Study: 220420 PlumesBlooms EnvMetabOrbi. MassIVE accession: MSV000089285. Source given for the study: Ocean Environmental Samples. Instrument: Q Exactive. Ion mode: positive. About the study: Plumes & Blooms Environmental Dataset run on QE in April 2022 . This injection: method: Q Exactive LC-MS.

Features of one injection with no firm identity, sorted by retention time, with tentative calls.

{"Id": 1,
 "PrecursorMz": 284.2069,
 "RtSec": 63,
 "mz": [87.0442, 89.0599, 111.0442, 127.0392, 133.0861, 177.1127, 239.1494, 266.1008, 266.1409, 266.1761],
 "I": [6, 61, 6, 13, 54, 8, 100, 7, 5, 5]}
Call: Ion C12H30NO6+, likely [M+NH4]+ of C12H26O6; structure open. Class: Organooxygen compounds.
Fragment ions: 87.0442: C4H7O2+ | 89.0599: C4H9O2+ | 111.0442: C6H7O2+ | 127.0392: C6H7O3+ | 133.0861: C6H13O3+ | 239.1494: C10H23O6+ (C2H7N lost)
Ranked candidates for C12H26O6 [M+NH4]+: 3,6,9,12,15-Pentaoxaheptadecan-1-ol, CCOCCOCCOCCOCCOCCO: 41% | not listed: 59%

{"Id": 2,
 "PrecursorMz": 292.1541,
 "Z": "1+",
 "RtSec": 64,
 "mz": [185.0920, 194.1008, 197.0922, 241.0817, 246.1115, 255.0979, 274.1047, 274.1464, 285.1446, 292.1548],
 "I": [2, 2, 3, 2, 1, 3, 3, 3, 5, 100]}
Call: Best ion formula, uncertain: C16H22NO4+. This scan alone may not settle the call.

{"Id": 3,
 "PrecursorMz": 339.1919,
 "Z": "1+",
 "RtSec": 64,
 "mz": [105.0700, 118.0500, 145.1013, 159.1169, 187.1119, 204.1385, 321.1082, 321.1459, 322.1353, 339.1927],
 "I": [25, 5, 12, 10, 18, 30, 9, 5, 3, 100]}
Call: Formula candidates: C17H27N2O5+ 0.85. If right, neutral C17H26N2O5, [M+H]+. If C17H27N2O5+: main product ions: 204.1385 C13H18NO+, 187.1119 C13H15O+, 159.1169 C12H15+, 145.1013 C11H13+, 118.0500 C4H8NO3+, 105.0700 C8H9+. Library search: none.

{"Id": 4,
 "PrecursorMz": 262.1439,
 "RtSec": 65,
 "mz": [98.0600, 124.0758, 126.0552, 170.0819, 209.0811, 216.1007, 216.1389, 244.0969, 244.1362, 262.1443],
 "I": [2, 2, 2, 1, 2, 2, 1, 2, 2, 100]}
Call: The ion is C15H20NO3+.
Fragment ions: 98.0600: C5H8NO+ | 124.0758: C7H10NO+ | 126.0552: C6H8NO2+ | 170.0819: C8H12NO3+ (C7H8 lost) | 216.1389: C14H18NO+ (CH2O2 lost) | 262.1443: C15H20NO3+ precursor

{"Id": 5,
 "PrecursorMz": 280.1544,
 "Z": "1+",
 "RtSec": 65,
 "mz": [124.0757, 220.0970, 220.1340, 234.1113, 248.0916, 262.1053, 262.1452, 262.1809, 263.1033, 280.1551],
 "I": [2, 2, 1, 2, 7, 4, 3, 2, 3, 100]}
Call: Best ion formula, uncertain: C15H22NO4+.
Fragment ions: 124.0757: C7H10NO+ | 220.0970: C12H14NO3+ (C3H8O lost) | 220.1340: C13H18NO2+ (C2H4O2 lost) | 280.1551: C15H22NO4+ precursor

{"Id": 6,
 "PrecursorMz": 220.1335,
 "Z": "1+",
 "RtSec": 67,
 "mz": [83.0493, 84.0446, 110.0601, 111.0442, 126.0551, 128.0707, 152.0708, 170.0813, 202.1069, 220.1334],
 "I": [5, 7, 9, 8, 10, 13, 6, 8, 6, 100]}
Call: Ion C13H18NO2+, likely [M+H]+ of C13H17NO2; structure open.
Fragment ions: 83.0493: C5H7O+ | 84.0446: C4H6NO+ | 110.0601: C6H8NO+ | 111.0442: C6H7O2+ | 126.0551: C6H8NO2+ (C7H10 lost) | 128.0707: C6H10NO2+ (C7H8 lost) | 152.0708: C8H10NO2+ (C5H8 lost) | 220.1334: C13H18NO2+ precursor

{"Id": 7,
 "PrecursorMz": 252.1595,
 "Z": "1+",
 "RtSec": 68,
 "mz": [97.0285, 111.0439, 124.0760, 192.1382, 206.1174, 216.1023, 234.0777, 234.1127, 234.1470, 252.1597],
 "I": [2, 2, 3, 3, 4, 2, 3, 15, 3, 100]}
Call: Best ion formula, uncertain: C14H22NO3+.

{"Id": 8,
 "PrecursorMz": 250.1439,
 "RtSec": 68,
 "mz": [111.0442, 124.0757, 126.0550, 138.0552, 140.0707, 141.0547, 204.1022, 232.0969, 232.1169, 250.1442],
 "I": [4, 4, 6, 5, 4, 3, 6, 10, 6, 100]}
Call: The ion is C14H20NO3+.
Fragment ions: 111.0442: C6H7O2+ | 124.0757: C7H10NO+ | 126.0550: C6H8NO2+ | 138.0552: C7H8NO2+ | 140.0707: C7H10NO2+ | 141.0547: C7H9O3+ | 204.1022: C12H14NO2+ (C2H6O lost) | 250.1442: C14H20NO3+ precursor

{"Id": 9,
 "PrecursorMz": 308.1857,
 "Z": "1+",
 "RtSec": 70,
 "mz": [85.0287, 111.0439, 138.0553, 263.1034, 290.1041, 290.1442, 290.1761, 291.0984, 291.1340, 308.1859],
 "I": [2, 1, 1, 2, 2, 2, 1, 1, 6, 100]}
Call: The ion is C17H26NO4+. This scan alone may not settle the call.
Fragment ions: 85.0287: C4H5O2+ | 111.0439: C6H7O2+ | 138.0553: C7H8NO2+ | 290.1761: C17H24NO3+ (H2O lost) | 308.1859: C17H26NO4+ precursor

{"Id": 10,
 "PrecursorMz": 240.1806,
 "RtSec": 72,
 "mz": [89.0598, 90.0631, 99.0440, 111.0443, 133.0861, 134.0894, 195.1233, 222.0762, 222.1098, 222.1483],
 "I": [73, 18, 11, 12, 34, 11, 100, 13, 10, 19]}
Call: Ion C10H26NO5+, likely [M+NH4]+ of C10H22O5; structure open. Class: Organooxygen compounds.
Fragment ions: 89.0598: C4H9O2+ | 99.0440: C5H7O2+ | 111.0443: C6H7O2+ | 195.1233: C8H19O5+ (C2H7N lost)
Ranked candidates for C10H22O5 [M+NH4]+: 3,6,9,12-Tetraoxatetradecan-1-ol, CCOCCOCCOCCOCCO: 43% | not listed: 57%

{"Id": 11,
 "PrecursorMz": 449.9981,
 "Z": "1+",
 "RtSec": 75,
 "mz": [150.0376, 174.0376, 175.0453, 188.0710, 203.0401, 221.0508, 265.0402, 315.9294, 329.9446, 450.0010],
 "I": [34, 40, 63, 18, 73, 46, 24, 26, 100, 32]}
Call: Formula candidates: C18H13ClN3O5S2+ 0.54. If right, neutral C18H12ClN3O5S2, [M+H]+. If C18H13ClN3O5S2+: fragment formulas: 188.0710 C11H10NO2+, 174.0376 C10H8NS+, 150.0376 C8H8NS+. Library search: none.

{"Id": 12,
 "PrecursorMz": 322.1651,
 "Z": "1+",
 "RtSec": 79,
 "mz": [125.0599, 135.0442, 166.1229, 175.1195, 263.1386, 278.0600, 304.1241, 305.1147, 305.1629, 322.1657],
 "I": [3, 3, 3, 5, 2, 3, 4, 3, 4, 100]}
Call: Best ion formula, uncertain: C17H24NO5+. This scan alone may not settle the call.
Fragment ions: 125.0599: C7H9O2+ | 135.0442: C8H7O2+ | 166.1229: C10H16NO+ | 305.1629: C17H23NO4+• | 322.1657: C17H24NO5+ precursor

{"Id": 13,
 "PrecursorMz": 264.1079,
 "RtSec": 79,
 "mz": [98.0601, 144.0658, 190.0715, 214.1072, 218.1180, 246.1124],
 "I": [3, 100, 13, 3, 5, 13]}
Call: Ion C10H18NO7+, likely [M+H]+ of C10H17NO7; structure open.
Fragment ions: 144.0658: C6H10NO3+ | 190.0715: C7H12NO5+ (C3H6O2 lost)
Ranked candidates for C10H17NO7 [M+H]+: CC(O)C(NC(CCCC(=O)O)C(=O)O)C(=O)O: 9% | 2-acetamido-5-(2,3-dihydroxypropoxy)-5-oxopentanoic acid, CC(=O)NC(CCC(=O)OCC(O)CO)C(=O)O: 8% | not listed: 83%

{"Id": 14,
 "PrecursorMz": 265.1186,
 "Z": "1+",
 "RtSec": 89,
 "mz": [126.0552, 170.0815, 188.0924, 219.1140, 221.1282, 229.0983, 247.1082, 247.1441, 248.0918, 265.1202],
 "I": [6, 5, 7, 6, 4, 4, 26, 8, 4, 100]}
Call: Precursor loses NH3 to 248.0918, H2O to 247.1082, 2 H2O to 229.0983, CH2O2 to 219.1140. Low-mass fragments fit 170.0815 C8H12NO3+, 126.0552 C6H8NO2+. No formula scored well. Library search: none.

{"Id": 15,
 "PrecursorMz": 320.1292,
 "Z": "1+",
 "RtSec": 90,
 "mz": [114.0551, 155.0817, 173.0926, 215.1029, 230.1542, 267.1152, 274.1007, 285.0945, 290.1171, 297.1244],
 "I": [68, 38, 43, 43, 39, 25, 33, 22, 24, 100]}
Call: Low-mass fragments fit 173.0926 C7H13N2O3+, 155.0817 C7H11N2O2+, 114.0551 C5H8NO2+. No formula scored well. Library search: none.

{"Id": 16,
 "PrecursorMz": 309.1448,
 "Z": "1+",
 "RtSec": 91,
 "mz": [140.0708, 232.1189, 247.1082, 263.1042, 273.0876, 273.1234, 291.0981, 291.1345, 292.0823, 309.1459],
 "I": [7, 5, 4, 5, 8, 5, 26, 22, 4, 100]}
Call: Best ion formula, uncertain: C15H21N2O5+.

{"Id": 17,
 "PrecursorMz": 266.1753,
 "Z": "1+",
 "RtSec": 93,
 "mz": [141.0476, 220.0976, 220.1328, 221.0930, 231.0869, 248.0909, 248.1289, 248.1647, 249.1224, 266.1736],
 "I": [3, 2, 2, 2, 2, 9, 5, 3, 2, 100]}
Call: Precursor loses H2O to 248.1647, C2H6O to 220.1328. No formula scored well. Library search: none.

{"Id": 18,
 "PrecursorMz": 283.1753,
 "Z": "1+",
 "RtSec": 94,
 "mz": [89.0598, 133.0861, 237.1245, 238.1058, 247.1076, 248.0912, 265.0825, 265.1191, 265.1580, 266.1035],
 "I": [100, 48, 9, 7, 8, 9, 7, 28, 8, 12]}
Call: Low-mass fragments fit 133.0861 C6H13O3+, 89.0598 C4H9O2+. Formula candidates: C12H27O7+ 0.12. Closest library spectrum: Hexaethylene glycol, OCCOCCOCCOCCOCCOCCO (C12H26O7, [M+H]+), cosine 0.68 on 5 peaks; too weak to name it.

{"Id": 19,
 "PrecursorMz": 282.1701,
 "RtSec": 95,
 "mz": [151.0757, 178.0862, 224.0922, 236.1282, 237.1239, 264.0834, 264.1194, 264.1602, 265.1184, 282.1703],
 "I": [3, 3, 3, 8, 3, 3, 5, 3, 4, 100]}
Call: Ion C15H24NO4+, likely [M+H]+ of C15H23NO4; structure open.
Fragment ions: 151.0757: C9H11O2+ | 178.0862: C10H12NO2+ | 224.0922: C11H14NO4+ (C4H10 lost) | 236.1282: C13H18NO3+ (C2H6O lost) | 264.1602: C15H22NO3+ (H2O lost) | 282.1703: C15H24NO4+ precursor

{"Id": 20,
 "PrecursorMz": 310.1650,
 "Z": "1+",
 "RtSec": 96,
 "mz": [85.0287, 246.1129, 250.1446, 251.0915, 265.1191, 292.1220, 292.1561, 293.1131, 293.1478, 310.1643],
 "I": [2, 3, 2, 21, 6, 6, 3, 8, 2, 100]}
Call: Best ion formula, uncertain: C16H24NO5+.

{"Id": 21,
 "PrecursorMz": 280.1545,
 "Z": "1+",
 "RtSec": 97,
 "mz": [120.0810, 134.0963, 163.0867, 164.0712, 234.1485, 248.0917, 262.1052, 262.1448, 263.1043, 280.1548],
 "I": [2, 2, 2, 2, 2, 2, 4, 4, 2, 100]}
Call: Best ion formula, uncertain: C15H22NO4+.
Fragment ions: 120.0810: C8H10N+ | 134.0963: C9H12N+ | 164.0712: C9H10NO2+ | 234.1485: C14H20NO2+ (CH2O2 lost) | 262.1448: C15H20NO3+ (H2O lost) | 280.1548: C15H22NO4+ precursor

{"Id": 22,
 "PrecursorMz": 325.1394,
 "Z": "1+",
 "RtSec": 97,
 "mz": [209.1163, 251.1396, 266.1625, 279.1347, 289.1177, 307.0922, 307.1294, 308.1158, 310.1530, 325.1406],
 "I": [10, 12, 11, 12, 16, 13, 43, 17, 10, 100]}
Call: Ion C15H21N2O6+, likely [M+H]+ of C15H20N2O6; structure open.
Fragment ions: 251.1396: C13H19N2O3+ (C2H2O3 lost) | 279.1347: C14H19N2O4+ (CH2O2 lost) | 289.1177: C15H17N2O4+ (2 H2O lost) | 307.1294: C15H19N2O5+ (H2O lost) | 325.1406: C15H21N2O6+ precursor

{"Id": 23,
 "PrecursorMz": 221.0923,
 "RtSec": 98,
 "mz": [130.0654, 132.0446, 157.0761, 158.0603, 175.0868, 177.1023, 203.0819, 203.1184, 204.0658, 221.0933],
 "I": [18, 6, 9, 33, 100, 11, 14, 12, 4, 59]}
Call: Tentatively Oxindolylalanine, NC(CC1C(=O)Nc2ccccc21)C(=O)O (C11H12N2O3, [M+H]+).
Fragment ions: 130.0654: C9H8N+ (C2H5NO3 lost) | 132.0446: C8H6NO+ (C3H7NO2 lost) | 157.0761: C10H9N2+ (CH2O2 + H2O lost) | 158.0603: C10H8NO+ (CH5NO2 lost) | 175.0868: C10H11N2O+ (CH2O2 lost) | 177.1023: C10H13N2O+ (CO2 lost) | 203.0819: C11H11N2O2+ (H2O lost) | 204.0658: C11H10NO3+ (NH3 lost) | 221.0933: C11H13N2O3+ precursor
Ranked candidates for C11H12N2O3 [M+H]+: Oxindolylalanine, NC(CC1C(=O)Nc2ccccc21)C(=O)O: 62% | O=C(O)C1CC2c3ccccc3NOC2N1: 4% | 2-(3-amino-2-oxo-3,4-dihydro-1H-quinolin-4-yl)acetic acid, NC1C(=O)Nc2ccccc2C1CC(=O)O: 4% | O=C(O)C1CC2(O)c3ccccc3NC2N1: 3% | not listed: 27%

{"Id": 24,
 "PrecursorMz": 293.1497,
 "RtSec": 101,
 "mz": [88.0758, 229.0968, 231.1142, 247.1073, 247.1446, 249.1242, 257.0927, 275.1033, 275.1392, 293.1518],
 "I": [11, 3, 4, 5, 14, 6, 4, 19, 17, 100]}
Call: Precursor loses H2O to 275.1392, CH2O2 to 247.1446, C2H6O to 247.1073. Low-mass fragments fit 88.0758 C4H10NO+. No formula scored well. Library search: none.

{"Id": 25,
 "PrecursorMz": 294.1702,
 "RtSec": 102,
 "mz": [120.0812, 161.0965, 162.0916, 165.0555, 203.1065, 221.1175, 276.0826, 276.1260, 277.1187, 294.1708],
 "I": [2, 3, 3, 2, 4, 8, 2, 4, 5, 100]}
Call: Best ion formula, uncertain: C16H24NO4+.
Fragment ions: 120.0812: C8H10N+ | 161.0965: C11H13O+ | 162.0916: C10H12NO+ | 165.0555: C9H9O3+ | 203.1065: C13H15O2+ (C3H9NO2 lost) | 221.1175: C13H17O3+ (C3H7NO lost) | 294.1708: C16H24NO4+ precursor

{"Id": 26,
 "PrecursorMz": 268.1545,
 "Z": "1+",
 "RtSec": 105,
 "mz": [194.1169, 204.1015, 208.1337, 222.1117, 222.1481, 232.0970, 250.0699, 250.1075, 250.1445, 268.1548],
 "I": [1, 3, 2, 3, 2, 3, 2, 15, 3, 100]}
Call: The ion is C14H22NO4+.

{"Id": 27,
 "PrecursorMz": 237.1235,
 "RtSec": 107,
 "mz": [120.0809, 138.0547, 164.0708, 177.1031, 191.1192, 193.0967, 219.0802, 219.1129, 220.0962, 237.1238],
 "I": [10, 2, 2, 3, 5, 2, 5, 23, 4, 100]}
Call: Best ion formula, uncertain: C12H17N2O3+.
Fragment ions: 120.0809: C8H10N+ | 138.0547: C7H8NO2+ (C5H9NO lost) | 164.0708: C9H10NO2+ (C3H7NO lost) | 177.1031: C10H13N2O+ (C2H4O2 lost) | 193.0967: C10H13N2O2+ (C2H4O lost) | 219.1129: C12H15N2O2+ (H2O lost) | 220.0962: C12H14NO3+ (NH3 lost) | 237.1238: C12H17N2O3+ precursor

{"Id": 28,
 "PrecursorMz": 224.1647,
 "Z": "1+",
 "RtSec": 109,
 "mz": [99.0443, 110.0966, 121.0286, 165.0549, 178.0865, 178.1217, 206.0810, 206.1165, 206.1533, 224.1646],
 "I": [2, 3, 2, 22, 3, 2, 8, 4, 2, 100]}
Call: Best ion formula, uncertain: C13H22NO2+. This spectrum alone may not be enough to confirm it.

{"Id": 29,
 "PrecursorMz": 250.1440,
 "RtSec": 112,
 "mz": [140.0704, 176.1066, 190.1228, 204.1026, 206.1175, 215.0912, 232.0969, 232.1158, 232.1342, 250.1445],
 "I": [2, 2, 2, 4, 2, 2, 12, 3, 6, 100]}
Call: The ion is C14H20NO3+.
Fragment ions: 140.0704: C7H10NO2+ | 176.1066: C11H14NO+ (C3H6O2 lost) | 190.1228: C12H16NO+ (C2H4O2 lost) | 204.1026: C12H14NO2+ (C2H6O lost) | 206.1175: C12H16NO2+ (C2H4O lost) | 232.1342: C14H18NO2+ (H2O lost) | 250.1445: C14H20NO3+ precursor

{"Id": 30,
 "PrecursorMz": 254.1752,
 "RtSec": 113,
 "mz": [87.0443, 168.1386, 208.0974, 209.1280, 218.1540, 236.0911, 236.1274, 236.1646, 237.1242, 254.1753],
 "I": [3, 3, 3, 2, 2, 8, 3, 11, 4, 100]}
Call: Best ion formula, uncertain: C14H24NO3+.

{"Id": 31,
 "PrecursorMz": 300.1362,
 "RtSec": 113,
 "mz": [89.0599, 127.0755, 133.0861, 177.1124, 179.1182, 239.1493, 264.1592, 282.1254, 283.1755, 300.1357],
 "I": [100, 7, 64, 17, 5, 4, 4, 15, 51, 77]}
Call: Precursor loses H2O to 282.1254. Low-mass fragments fit 133.0861 C6H13O3+, 127.0755 C7H11O2+, 89.0599 C4H9O2+. No formula scored well. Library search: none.

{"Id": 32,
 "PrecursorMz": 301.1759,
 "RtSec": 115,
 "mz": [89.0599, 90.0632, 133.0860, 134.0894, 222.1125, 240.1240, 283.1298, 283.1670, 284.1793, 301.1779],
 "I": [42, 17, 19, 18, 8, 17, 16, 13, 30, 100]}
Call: Best ion formula, uncertain: C14H25N2O5+. This spectrum alone may not be enough to confirm it.

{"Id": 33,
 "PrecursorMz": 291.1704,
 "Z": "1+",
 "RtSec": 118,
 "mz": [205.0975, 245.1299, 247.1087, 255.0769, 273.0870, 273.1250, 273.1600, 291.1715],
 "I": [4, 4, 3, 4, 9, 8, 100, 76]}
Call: [M+H]+ of C16H22N2O3; a weak lead is Procaterol, CCC(NC(C)C)C(O)c1ccc(O)c2nc(O)ccc12 or something close to it.
Fragment ions: 273.1600: C16H21N2O2+ (H2O lost) | 291.1715: C16H23N2O3+ precursor
Ranked candidates for C16H22N2O3 [M+H]+: Procaterol, CCC(NC(C)C)C(O)c1ccc(O)c2nc(O)ccc12: 38% | CC1CC23NC4CCN2C(=O)CCC32C(CC(=O)C42)C1O (in silico): 3% | not listed: 59%

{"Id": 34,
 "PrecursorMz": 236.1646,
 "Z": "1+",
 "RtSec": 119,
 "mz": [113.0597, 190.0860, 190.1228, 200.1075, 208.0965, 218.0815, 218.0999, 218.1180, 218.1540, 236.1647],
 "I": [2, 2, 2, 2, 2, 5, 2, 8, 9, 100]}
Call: The ion is C14H22NO2+.
